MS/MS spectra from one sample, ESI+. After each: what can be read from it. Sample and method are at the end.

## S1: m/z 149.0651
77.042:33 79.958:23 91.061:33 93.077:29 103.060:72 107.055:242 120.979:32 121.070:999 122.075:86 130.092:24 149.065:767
Mass differences fit CO to 121.070, C2H2O to 107.055. tR 2.4 min.

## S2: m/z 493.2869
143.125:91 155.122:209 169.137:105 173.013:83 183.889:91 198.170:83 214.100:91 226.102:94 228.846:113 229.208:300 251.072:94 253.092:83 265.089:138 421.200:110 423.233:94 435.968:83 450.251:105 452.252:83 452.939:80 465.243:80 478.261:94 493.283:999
Not annotated. tR 2.5 min.

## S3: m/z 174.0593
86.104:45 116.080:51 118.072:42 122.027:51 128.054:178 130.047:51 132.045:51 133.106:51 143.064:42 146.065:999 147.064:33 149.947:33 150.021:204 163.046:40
Ion formula probably C7H12NO2S+. This scan alone may not settle the call. tR 2.1 min.

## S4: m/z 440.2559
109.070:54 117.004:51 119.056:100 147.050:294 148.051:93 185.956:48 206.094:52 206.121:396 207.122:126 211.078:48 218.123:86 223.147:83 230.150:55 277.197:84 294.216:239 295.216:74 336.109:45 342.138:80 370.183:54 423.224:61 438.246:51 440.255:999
Ion C25H34N3O4+, likely [M+H]+ of C25H33N3O4; structure open. tR 2.5 min.

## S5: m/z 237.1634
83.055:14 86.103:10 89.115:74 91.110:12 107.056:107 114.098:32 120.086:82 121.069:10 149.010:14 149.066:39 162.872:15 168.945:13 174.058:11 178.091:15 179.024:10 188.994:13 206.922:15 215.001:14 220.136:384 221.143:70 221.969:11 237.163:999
Ranked ion formulas (unconfirmed): C10H25N2O2S+ 0.22. Mass differences fit NH3 to 220.136. tR 0.6 min.

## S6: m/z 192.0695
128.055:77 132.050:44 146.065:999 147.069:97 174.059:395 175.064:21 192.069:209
Ion formula probably C7H14NO3S+. This scan alone may not settle the call. tR 2.2 min.

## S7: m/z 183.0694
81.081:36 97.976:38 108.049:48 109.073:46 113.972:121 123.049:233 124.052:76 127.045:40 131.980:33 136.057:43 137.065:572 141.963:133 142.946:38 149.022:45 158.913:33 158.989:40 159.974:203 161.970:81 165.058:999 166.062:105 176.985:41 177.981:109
Mass differences fit H2O to 165.058, CH2O2 to 137.065, C2H4O2 to 123.049. tR 1.1 min.

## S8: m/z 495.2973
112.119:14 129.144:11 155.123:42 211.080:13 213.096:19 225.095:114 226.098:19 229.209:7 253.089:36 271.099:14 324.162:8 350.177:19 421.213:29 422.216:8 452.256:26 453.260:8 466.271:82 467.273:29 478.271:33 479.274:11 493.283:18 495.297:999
Ion C28H39N4O4+, likely [M+H]+ of C28H38N4O4; structure open. tR 2.3 min.

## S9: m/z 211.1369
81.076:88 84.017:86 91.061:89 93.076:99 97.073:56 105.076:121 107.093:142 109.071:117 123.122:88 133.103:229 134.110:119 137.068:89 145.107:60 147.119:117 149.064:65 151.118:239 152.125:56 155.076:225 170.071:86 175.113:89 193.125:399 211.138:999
Mass differences fit H2O to 193.125. tR 2.3 min.

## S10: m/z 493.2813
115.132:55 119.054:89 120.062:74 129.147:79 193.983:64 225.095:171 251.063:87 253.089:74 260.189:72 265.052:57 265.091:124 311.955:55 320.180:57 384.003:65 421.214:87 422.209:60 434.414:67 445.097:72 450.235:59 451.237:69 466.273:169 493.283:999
The ion is C28H37N4O4+. This scan alone may not settle the call. tR 2.5 min.

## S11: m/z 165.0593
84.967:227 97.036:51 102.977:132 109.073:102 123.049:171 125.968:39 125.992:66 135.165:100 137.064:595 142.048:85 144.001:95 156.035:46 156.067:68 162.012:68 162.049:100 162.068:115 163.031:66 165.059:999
Mass differences fit CO to 137.064, C2H2O to 123.049. tR 1.1 min.

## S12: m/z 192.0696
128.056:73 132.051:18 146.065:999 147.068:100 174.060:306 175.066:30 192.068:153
Ion formula probably C7H14NO3S+. This scan alone may not settle the call. tR 2.1 min.

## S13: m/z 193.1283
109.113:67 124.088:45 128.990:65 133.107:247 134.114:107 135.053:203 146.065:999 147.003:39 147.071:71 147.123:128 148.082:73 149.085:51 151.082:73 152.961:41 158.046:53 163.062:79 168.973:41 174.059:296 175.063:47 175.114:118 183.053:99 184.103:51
Mass differences fit CH2O2 to 147.123, C2H4O2 to 133.107. Low-mass fragments fit 147.123 C5H15N4O+. tR 2.1 min.

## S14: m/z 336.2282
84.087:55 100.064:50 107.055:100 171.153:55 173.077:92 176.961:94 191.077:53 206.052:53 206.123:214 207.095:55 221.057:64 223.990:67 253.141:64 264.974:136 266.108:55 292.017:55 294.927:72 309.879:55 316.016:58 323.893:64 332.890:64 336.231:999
The ion is C18H30N3O3+. This scan alone may not settle the call. tR 1.4 min.

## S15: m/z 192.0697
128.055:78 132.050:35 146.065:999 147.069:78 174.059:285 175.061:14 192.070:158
Ion formula probably C7H14NO3S+. This scan alone may not settle the call. tR 2.1 min.

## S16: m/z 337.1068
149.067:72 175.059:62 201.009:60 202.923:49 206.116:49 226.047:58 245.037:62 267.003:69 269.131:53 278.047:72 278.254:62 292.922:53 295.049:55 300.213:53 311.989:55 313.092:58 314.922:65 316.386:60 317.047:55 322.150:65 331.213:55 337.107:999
Ion formula probably C18H18NaO5+. This ion alone may not settle the call. tR 1.8 min.

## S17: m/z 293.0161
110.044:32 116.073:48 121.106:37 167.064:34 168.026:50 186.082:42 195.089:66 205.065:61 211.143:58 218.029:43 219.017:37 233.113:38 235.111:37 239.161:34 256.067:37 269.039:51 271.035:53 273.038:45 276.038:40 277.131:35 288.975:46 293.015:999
Ion formula probably C9H10N4NaO2S2+. This scan alone may not settle the call. tR 2.2 min.

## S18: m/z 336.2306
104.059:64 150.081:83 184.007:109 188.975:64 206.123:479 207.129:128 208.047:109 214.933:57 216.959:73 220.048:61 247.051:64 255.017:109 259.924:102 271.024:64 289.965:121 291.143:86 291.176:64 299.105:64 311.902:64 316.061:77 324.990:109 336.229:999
Ion formula probably C18H30N3O3+. This scan alone may not settle the call. Some main peaks are unassigned, so the spectrum may be mixed. tR 1.4 min.

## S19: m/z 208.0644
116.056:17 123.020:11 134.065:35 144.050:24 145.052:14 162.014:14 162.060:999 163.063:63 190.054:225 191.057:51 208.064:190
Ion formula probably C7H14NO4S+. This scan alone may not settle the call. tR 1.5 min.

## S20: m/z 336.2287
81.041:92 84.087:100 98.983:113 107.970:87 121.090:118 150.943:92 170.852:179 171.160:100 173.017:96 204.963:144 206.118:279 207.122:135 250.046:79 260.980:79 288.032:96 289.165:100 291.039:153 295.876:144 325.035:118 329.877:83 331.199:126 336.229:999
The ion is C18H30N3O3+. This scan alone may not settle the call. tR 1.4 min.

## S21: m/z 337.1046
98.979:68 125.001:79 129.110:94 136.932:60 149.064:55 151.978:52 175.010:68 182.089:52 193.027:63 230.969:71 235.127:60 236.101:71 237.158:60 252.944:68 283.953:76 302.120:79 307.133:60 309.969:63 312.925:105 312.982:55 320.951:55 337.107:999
Ion formula probably C18H18NaO5+. This ion alone may not settle the call. tR 1.9 min.

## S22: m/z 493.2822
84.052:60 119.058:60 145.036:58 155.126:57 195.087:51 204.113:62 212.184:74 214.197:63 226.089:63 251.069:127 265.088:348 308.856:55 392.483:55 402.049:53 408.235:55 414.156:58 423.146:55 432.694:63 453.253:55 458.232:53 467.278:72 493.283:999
The ion is C28H37N4O4+. This scan alone may not settle the call. tR 2.5 min.

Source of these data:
Source: Homo sapiens
Instrument: impact
Time: day 6
Method: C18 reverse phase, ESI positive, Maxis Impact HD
Clinical group: healthy
Material: feces
Extract: ethanol-water (9:1)
Dataset: Malawi Legume Study
